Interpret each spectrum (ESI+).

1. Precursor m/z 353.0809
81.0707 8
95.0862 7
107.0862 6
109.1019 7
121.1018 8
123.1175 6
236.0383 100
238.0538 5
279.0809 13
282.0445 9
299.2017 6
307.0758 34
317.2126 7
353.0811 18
Ion C15H17N2O6S+, likely [M+H]+ of C15H16N2O6S; structure open. Confidence 0.78. Eluted at 805 s.
Peak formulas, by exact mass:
m/z 81.0707 C6H9+
m/z 95.0862 C7H11+
m/z 107.0862 C8H11+
m/z 109.1019 C8H13+
m/z 121.1018 C9H13+
m/z 236.0383 C11H10NO3S+ loss of C4H7NO3
m/z 238.0538 C11H12NO3S+ loss of C4H5NO3
m/z 279.0809 C13H15N2O3S+ loss of C2H2O3
m/z 282.0445 C12H12NO5S+ loss of C3H5NO
m/z 307.0758 C14H15N2O4S+ loss of CH2O2
m/z 353.0811 C15H17N2O6S+ precursor

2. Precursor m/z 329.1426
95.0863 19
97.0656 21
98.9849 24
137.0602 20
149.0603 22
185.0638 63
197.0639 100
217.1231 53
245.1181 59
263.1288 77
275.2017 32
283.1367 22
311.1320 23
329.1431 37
Ion C16H25O5S+, likely [M+H]+ of C16H24O5S; structure open. Confidence 0.76. Eluted at 816 s.
Peak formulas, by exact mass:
m/z 95.0863 C7H11+
m/z 97.0656 C6H9O+
m/z 137.0602 C8H9O2+ loss of C8H16O3S
m/z 149.0603 C9H9O2+ loss of C7H16O3S
m/z 185.0638 C9H13O2S+ loss of C7H12O3
m/z 197.0639 C10H13O2S+ loss of C6H12O3
m/z 217.1231 C14H17O2+ loss of C2H8O3S
m/z 245.1181 C15H17O3+ loss of CH8O2S
m/z 263.1288 C15H19O4+ loss of CH6OS
m/z 283.1367 C15H23O3S+ loss of CH2O2
m/z 311.1320 C16H23O4S+ loss of H2O
m/z 329.1431 C16H25O5S+ precursor

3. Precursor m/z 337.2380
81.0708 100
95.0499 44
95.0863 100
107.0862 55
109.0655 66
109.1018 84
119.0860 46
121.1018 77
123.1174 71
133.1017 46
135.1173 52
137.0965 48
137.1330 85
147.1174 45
Small ions: 147.1174 C11H15+, 137.1330 C10H17+, 135.1173 C10H15+, 133.1017 C10H13+, 123.1174 C9H15+, 121.1018 C9H13+, 119.0860 C9H11+, 109.1018 C8H13+, 109.0655 C7H9O+, 107.0862 C8H11+, 95.0863 C7H11+, 95.0499 C6H7O+, 81.0708 C6H9+. Eluted at 805 s.

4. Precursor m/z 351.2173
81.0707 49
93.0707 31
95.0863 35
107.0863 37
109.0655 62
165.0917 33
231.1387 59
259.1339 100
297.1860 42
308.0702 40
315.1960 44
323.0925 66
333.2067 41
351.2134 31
Ion C20H31O5+, likely [M+H]+ of C20H30O5; structure open. Confidence 0.76. Eluted at 811 s.
Peak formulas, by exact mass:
m/z 81.0707 C6H9+
m/z 93.0707 C7H9+
m/z 95.0863 C7H11+
m/z 107.0863 C8H11+
m/z 109.0655 C7H9O+
m/z 165.0917 C10H13O2+ loss of C10H18O3
m/z 231.1387 C15H19O2+ loss of C5H12O3
m/z 297.1860 C20H25O2+ loss of 3 H2O
m/z 315.1960 C20H27O3+ loss of 2 H2O
m/z 333.2067 C20H29O4+ loss of H2O

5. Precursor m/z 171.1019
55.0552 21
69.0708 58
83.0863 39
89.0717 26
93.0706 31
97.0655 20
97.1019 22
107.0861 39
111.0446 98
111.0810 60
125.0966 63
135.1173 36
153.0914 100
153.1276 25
Ion C9H15O3+, likely [M+H]+ of C9H14O3; structure open. Confidence 0.87. Eluted at 804 s.
Peak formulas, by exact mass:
m/z 55.0552 C4H7+ loss of C5H8O3
m/z 69.0708 C5H9+ loss of C4H6O3
m/z 83.0863 C6H11+ loss of C3H4O3
m/z 93.0706 C7H9+ loss of C2H6O3
m/z 97.0655 C6H9O+ loss of C3H6O2
m/z 97.1019 C7H13+ loss of C2H2O3
m/z 107.0861 C8H11+ loss of CH2O2 + H2O
m/z 111.0446 C6H7O2+ loss of C3H8O
m/z 111.0810 C7H11O+ loss of C2H4O2
m/z 125.0966 C8H13O+ loss of CH2O2
m/z 153.0914 C9H13O2+ loss of H2O

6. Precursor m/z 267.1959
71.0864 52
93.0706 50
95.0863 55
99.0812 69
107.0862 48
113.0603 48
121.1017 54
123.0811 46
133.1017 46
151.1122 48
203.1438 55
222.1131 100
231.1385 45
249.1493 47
Ion C16H27O3+, likely [M+H]+ of C16H26O3; structure open. Confidence 0.79. Eluted at 802 s.
Peak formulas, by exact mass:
m/z 71.0864 C5H11+ loss of C11H16O3
m/z 93.0706 C7H9+ loss of C9H18O3
m/z 95.0863 C7H11+ loss of C9H16O3
m/z 99.0812 C6H11O+ loss of C10H16O2
m/z 107.0862 C8H11+ loss of C8H16O3
m/z 113.0603 C6H9O2+ loss of C10H18O
m/z 121.1017 C9H13+ loss of C7H14O3
m/z 123.0811 C8H11O+ loss of C8H16O2
m/z 133.1017 C10H13+ loss of C6H14O3
m/z 151.1122 C10H15O+ loss of C6H12O2
m/z 203.1438 C14H19O+ loss of C2H8O2

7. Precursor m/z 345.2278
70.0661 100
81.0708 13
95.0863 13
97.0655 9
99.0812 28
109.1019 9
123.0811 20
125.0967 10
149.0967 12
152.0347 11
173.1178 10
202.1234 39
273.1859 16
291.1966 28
Losses from the precursor: 3 H2O to 291.1966. Small ions: 123.0811 C8H11O+, 109.1019 C8H13+, 99.0812 C6H11O+, 97.0655 C6H9O+, 95.0863 C7H11+, 81.0708 C6H9+, 70.0661 C4H8N+. Commonly read as 70.0661 (proline immonium), though other structures fit. Eluted at 803 s.

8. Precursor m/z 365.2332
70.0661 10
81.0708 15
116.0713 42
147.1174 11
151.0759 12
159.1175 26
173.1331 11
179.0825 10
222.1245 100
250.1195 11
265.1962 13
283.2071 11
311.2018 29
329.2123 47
Losses from the precursor: 2 H2O to 329.2123, 3 H2O to 311.2018. Small ions: 173.1331 C13H17+, 159.1175 C12H15+, 147.1174 C11H15+, 116.0713 C5H10NO2+, 81.0708 C6H9+, 70.0661 C4H8N+. Eluted at 816 s.

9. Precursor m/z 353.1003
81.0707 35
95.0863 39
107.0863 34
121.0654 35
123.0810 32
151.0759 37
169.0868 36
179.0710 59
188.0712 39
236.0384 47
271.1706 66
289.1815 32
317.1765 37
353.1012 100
Ion C18H18NaO6+, likely [M+Na]+ of C18H18O6; structure open. This ion alone may not settle the call. Confidence 0.84. Eluted at 816 s.
Peak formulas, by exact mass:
m/z 81.0707 C6H9+
m/z 95.0863 C7H11+
m/z 107.0863 C8H11+
m/z 121.0654 C8H9O+
m/z 123.0810 C8H11O+
m/z 151.0759 C9H11O2+
m/z 169.0868 C9H13O3+ loss of C9H5NaO3
m/z 179.0710 C10H11O3+ loss of C8H7NaO3
m/z 353.1012 C18H18NaO6+ precursor

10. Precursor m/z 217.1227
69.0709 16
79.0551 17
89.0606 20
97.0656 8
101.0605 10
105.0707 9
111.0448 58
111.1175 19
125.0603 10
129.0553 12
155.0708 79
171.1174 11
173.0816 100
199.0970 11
The ion is C14H17O2+. Eluted at 810 s.

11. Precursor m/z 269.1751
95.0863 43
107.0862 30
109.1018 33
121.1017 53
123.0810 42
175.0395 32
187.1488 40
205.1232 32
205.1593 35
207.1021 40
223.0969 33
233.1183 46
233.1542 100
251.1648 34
Ion C15H25O4+, likely [M+H]+ of C15H24O4; structure open. Confidence 0.85. Eluted at 802 s.
Peak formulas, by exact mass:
m/z 95.0863 C7H11+ loss of C8H14O4
m/z 107.0862 C8H11+ loss of C7H14O4
m/z 109.1018 C8H13+ loss of C7H12O4
m/z 121.1017 C9H13+ loss of C6H12O4
m/z 123.0810 C8H11O+ loss of C7H14O3
m/z 187.1488 C14H19+ loss of CH6O4
m/z 205.1232 C13H17O2+ loss of C2H8O2
m/z 205.1593 C14H21O+ loss of CH2O2 + H2O
m/z 207.1021 C12H15O3+ loss of C3H10O
m/z 233.1542 C15H21O2+ loss of 2 H2O
m/z 251.1648 C15H23O3+ loss of H2O

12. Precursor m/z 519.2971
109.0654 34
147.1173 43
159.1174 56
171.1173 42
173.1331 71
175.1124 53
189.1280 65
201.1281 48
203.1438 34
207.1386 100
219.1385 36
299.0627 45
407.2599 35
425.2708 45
Best ion formula, uncertain: C29H43O8+. This ion alone may not settle the call. Confidence 0.58. Eluted at 806 s.
Peak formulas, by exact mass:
m/z 109.0654 C7H9O+
m/z 147.1173 C11H15+
m/z 159.1174 C12H15+
m/z 171.1173 C13H15+
m/z 173.1331 C13H17+
m/z 175.1124 C12H15O+
m/z 189.1280 C13H17O+
m/z 201.1281 C14H17O+
m/z 203.1438 C14H19O+
m/z 207.1386 C13H19O2+
m/z 219.1385 C14H19O2+
m/z 407.2599 C27H35O3+ loss of C2H8O5
m/z 425.2708 C27H37O4+ loss of C2H6O4

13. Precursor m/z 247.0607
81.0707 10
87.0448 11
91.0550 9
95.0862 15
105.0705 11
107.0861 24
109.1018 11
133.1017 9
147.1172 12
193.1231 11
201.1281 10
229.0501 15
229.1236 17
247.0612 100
Best ion formula, uncertain: C13H11O5+. Eluted at 804 s.

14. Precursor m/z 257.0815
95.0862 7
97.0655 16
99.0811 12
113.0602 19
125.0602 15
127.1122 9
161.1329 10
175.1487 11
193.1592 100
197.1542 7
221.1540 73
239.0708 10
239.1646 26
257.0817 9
The ion is C15H13O4+. Much of the strong signal is not assigned to this ion. Eluted at 810 s.

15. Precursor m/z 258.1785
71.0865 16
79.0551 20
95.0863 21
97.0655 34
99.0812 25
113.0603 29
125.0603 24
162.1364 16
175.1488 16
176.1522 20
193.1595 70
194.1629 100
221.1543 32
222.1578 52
Ion C14H25O4+, likely [M+H]+ of C14H24O4; structure open. What was isolated is the M+1 isotope of that ion. Confidence 0.83. Eluted at 806 s.

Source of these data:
Sample origin: Mus musculus
Mass spectrometer: Q-Exactive
Study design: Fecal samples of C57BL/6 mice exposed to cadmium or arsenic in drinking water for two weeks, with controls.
Strain: C57BL/6
Method: nanoLC Q-Exactive positive DDA
Material: feces
Medium: drinking water
Time: 2 weeks exposure
Title: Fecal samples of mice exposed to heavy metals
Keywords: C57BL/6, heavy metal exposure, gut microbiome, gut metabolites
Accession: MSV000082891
